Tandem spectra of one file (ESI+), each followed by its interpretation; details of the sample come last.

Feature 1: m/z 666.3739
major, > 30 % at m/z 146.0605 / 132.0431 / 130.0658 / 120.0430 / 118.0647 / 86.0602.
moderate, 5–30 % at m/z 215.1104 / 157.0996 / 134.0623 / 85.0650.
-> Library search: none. Formula: undetermined. Low-mass fragments fit 130.0658 C9H8N+, 118.0647 C8H8N+, 86.0602 C4H8NO+, 85.0650 C5H9O+. Commonly read as 130.0658 (indole methylene), though other structures fit. It comes off at 319 s.

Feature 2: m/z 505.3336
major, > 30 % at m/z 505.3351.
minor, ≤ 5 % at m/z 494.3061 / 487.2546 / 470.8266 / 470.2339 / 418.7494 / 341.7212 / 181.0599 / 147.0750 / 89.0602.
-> The ion is C24H50NaO9+. This ion alone may not settle the call. It comes off at 319 s.

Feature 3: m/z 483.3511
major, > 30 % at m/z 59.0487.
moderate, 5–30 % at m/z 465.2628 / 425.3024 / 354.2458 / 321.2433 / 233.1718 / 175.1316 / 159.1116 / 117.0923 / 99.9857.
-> Likely PPG (8), CC(O)COC(C)COC(C)COC(C)COC(C)COC(C)COC(C)COC(C)CO (C24H50O9, [M+H]+). Likely class: Organooxygen compounds. It comes off at 320 s.
Chance of each structure for C24H50O9 [M+H]+: PPG (8), CC(O)COC(C)COC(C)COC(C)COC(C)COC(C)COC(C)COC(C)CO: 0.83; CC(O)COC(C)COC(C)COC(C)COCC(C)OCC(C)OCC(C)OCC(C)O: 0.12; something else: 0.05
Fragment ions: m/z 175.1316 C9H19O3+; m/z 59.0487 C3H7O+

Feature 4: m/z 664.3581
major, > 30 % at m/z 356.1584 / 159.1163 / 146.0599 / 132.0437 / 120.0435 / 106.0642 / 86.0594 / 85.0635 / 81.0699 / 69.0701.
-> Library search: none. Formula: undetermined. Low-mass fragments fit 159.1163 C12H15+, 106.0642 C7H8N+, 86.0594 C4H8NO+, 81.0699 C6H9+, 69.0701 C5H9+. It comes off at 322 s.

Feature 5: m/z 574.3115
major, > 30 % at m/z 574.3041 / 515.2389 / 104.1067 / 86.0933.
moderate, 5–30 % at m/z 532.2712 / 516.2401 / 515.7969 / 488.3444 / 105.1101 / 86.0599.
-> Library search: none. Formula: undetermined. Losses from the precursor: C3H9N to 515.2389. Low-mass fragments fit 104.1067 C5H14NO+, 86.0599 C4H8NO+. Commonly read as 104.1067 (choline), though other structures fit. It comes off at 330 s.

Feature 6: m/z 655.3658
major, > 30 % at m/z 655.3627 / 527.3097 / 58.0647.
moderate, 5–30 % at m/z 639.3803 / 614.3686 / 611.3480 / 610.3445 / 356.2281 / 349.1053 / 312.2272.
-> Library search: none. Formula: undetermined. Losses from the precursor: CH3NO to 610.3445. Low-mass fragments fit 58.0647 C3H8N+. It comes off at 331 s.

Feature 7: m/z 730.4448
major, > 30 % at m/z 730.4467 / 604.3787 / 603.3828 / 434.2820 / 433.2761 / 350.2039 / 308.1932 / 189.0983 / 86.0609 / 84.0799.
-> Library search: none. Formula: undetermined. Low-mass fragments fit 86.0609 C4H8NO+, 84.0799 C5H10N+. Commonly read as 84.0799 (lysine or pipecolate immonium), though other structures fit. It comes off at 332 s.

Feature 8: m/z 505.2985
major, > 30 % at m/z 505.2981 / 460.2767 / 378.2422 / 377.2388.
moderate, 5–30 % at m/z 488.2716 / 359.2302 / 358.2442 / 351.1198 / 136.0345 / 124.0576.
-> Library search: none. Formula: undetermined. Losses from the precursor: NH3 to 488.2716, CH3NO to 460.2767. It comes off at 333 s.

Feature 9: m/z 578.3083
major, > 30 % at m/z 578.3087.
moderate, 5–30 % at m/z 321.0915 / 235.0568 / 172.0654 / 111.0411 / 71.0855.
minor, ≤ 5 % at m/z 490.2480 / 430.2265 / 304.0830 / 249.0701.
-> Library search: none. Formula: undetermined. Low-mass fragments fit 71.0855 C5H11+. It comes off at 334 s.

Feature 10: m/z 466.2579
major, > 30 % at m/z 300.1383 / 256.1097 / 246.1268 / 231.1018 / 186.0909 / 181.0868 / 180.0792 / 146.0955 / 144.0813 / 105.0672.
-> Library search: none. Formula: undetermined. Low-mass fragments fit 146.0955 C10H12N+, 144.0813 C10H10N+. It comes off at 335 s.

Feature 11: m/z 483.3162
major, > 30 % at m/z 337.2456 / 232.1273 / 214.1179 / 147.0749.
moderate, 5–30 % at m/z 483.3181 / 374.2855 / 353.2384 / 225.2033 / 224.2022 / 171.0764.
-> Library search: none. Formula: undetermined. It comes off at 338 s.

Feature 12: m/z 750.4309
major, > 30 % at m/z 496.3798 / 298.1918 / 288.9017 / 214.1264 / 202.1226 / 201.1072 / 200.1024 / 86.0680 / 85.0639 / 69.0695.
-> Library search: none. Formula: undetermined. Low-mass fragments fit 69.0695 C5H9+. It comes off at 341 s.

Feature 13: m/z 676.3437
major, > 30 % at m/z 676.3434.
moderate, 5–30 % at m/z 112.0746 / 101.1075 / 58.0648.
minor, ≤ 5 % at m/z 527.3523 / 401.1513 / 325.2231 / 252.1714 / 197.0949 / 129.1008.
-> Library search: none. Formula: undetermined. Low-mass fragments fit 101.1075 C5H13N2+, 58.0648 C3H8N+. It comes off at 341 s.

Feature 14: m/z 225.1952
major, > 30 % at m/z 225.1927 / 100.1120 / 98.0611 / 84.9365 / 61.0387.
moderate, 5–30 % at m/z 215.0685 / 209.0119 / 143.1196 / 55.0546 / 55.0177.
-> [M+H]+ of C13H24N2O; best candidate, uncertain: Dicyclohexylurea, O=C(NC1CCCCC1)NC1CCCCC1. It comes off at 344 s.
Chance of each structure for C13H24N2O [M+H]+: Dicyclohexylurea, O=C(NC1CCCCC1)NC1CCCCC1: 0.64; something else: 0.36
Fragment ions: m/z 100.1120 C6H14N+ loss of C7H11NO; m/z 55.0546 C4H7+ loss of C9H18N2O; m/z 55.0177 C3H3O+ loss of C10H22N2

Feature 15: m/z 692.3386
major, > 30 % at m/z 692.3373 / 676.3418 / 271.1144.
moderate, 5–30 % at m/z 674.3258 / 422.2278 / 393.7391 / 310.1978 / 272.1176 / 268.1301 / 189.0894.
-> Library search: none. Formula candidates: C37H51NNaO10+ 0.21. Losses from the precursor: H2O to 674.3258. It comes off at 344 s.

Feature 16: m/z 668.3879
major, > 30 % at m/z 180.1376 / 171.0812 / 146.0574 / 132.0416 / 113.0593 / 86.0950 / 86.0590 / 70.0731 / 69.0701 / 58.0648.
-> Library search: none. Formula: undetermined. Low-mass fragments fit 86.0590 C4H8NO+, 69.0701 C5H9+, 58.0648 C3H8N+. It comes off at 346 s.

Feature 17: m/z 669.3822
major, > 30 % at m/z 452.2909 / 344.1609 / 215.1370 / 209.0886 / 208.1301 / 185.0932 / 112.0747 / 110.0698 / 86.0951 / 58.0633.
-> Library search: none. Formula: undetermined. It comes off at 352 s.

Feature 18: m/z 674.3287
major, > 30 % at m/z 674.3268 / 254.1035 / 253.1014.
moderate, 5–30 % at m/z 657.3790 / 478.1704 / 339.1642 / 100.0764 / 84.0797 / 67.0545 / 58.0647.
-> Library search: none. Formula: undetermined. Low-mass fragments fit 100.0764 C5H10NO+, 84.0797 C5H10N+, 67.0545 C5H7+, 58.0647 C3H8N+. Commonly read as 84.0797 (lysine or pipecolate immonium), though other structures fit. It comes off at 352 s.

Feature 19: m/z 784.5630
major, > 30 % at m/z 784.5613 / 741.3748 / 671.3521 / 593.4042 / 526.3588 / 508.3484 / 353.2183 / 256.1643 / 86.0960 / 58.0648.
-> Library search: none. Formula: undetermined. Low-mass fragments fit 86.0960 C5H12N+, 58.0648 C3H8N+. Commonly read as 86.0960 (leucine or isoleucine immonium), though other structures fit. It comes off at 354 s.

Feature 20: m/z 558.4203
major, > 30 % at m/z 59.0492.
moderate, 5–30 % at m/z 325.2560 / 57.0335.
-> Likely PPG (9), CC(O)COC(C)COC(C)COC(C)COC(C)COC(C)COC(C)COC(C)COC(C)CO (C27H56O10, [M+NH4]+). Likely class: Organooxygen compounds. This scan alone may not settle the call. It comes off at 355 s.
Chance of each structure for C27H56O10 [M+NH4]+: PPG (9), CC(O)COC(C)COC(C)COC(C)COC(C)COC(C)COC(C)COC(C)COC(C)CO: 0.88; something else: 0.12
Fragment ions: m/z 59.0492 C3H7O+; m/z 57.0335 C3H5O+

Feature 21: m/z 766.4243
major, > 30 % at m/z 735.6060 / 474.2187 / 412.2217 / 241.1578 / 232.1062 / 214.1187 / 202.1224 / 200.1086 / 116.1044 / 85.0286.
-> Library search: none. Formula: undetermined. Low-mass fragments fit 85.0286 C4H5O2+. It comes off at 360 s.

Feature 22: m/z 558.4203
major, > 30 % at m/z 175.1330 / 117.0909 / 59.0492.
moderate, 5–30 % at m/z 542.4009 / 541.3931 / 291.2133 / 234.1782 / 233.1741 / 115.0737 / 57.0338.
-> Likely PPG (9), CC(O)COC(C)COC(C)COC(C)COC(C)COC(C)COC(C)COC(C)COC(C)CO (C27H56O10, [M+NH4]+). Likely class: Organooxygen compounds. It comes off at 360 s.
Chance of each structure for C27H56O10 [M+NH4]+: PPG (9), CC(O)COC(C)COC(C)COC(C)COC(C)COC(C)COC(C)COC(C)COC(C)CO: 0.85; something else: 0.15
Fragment ions: m/z 541.3931 C27H57O10+ loss of NH3; m/z 233.1741 C12H25O4+; m/z 175.1330 C9H19O3+; m/z 117.0909 C6H13O2+; m/z 59.0492 C3H7O+; m/z 57.0338 C3H5O+

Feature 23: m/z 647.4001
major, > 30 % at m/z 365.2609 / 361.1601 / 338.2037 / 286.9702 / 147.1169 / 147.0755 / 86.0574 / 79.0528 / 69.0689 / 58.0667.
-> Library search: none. Formula: undetermined. Low-mass fragments fit 147.1169 C11H15+, 147.0755 C5H11N2O3+, 69.0689 C5H9+. It comes off at 361 s.

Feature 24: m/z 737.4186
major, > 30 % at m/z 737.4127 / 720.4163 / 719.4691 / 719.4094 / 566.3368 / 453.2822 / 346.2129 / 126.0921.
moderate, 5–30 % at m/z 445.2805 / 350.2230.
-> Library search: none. Formula candidates: C42H61N2O7S+ 0.32. Losses from the precursor: H2O to 719.4094. Low-mass fragments fit 126.0921 C7H12NO+. It comes off at 367 s.

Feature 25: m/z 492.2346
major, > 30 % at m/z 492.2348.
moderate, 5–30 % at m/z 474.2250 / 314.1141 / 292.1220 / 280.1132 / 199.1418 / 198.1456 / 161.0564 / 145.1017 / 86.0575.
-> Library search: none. Formula: undetermined. Losses from the precursor: H2O to 474.2250. Low-mass fragments fit 145.1017 C11H13+. It comes off at 369 s.

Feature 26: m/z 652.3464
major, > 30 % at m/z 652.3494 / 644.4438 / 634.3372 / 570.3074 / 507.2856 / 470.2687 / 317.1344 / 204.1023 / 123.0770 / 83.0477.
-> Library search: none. Formula: undetermined. Losses from the precursor: H2O to 634.3372. It comes off at 371 s.

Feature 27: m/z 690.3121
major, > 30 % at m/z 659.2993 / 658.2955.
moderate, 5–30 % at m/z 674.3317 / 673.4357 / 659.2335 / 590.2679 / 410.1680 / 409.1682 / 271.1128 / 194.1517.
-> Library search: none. Formula: undetermined. It comes off at 373 s.

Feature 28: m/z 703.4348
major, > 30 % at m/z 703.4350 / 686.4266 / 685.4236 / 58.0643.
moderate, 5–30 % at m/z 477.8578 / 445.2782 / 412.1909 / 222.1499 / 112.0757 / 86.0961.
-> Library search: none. Formula candidates: C37H64N2NaO7S+ 0.40. Losses from the precursor: H2O to 685.4236. Low-mass fragments fit 86.0961 C5H12N+, 58.0643 C3H8N+. Commonly read as 86.0961 (leucine or isoleucine immonium), though other structures fit. It comes off at 377 s.

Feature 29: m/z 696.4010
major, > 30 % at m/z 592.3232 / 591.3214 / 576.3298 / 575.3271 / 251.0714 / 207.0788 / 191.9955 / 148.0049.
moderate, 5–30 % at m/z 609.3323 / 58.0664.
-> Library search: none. Formula: undetermined. It comes off at 379 s.

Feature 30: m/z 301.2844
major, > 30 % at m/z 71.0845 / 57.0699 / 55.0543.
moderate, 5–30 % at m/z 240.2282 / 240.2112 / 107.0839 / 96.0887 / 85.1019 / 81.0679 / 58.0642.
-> C17H37N2O2+; most likely C17H36N2O2 as [M+H]+. No structure assigned. It comes off at 380 s.
Chance of each structure for C17H36N2O2 [M+H]+: lauramidopropyl dimethylamine oxide, CCCCCCCCCCCC(=O)NCCC[N+](C)(C)[O-]: 0.48; 1-(dodecanoylamino)-N,N-dimethylpropan-1-amine oxide, CCCCCCCCCCCC(=O)NC(CC)[N+](C)(C)[O-]: 0.06; something else: 0.46
Fragment ions: m/z 85.1019 C6H13+; m/z 71.0845 C5H11+; m/z 58.0642 C3H8N+; m/z 57.0699 C4H9+; m/z 55.0543 C4H7+

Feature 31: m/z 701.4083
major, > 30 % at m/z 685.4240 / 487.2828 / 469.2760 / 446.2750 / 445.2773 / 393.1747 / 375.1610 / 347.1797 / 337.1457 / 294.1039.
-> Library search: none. Formula: undetermined. It comes off at 382 s.

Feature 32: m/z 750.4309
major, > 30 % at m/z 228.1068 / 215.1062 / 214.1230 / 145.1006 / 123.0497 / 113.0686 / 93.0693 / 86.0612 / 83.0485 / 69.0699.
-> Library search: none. Formula: undetermined. Low-mass fragments fit 145.1006 C11H13+, 93.0693 C7H9+, 69.0699 C5H9+. It comes off at 383 s.

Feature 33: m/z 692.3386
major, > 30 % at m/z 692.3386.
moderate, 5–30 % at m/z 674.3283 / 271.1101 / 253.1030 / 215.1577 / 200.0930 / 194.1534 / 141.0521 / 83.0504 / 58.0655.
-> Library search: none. Formula: undetermined. Losses from the precursor: H2O to 674.3283. Low-mass fragments fit 58.0655 C3H8N+. It comes off at 383 s.

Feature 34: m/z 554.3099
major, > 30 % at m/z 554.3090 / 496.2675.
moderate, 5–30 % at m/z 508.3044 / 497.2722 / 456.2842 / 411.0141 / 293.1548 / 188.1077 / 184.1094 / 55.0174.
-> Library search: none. Formula: undetermined. Losses from the precursor: CH2O2 to 508.3044. Low-mass fragments fit 55.0174 C3H3O+. It comes off at 384 s.

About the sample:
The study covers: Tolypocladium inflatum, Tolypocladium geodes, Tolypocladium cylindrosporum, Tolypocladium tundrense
MS platform: 6545 Q-TOF LC/MS
Preparation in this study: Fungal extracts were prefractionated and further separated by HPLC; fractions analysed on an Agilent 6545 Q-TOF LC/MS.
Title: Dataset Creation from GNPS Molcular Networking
Keywords: fungi, peptaibols, peptaibiotics, tolypocladamide
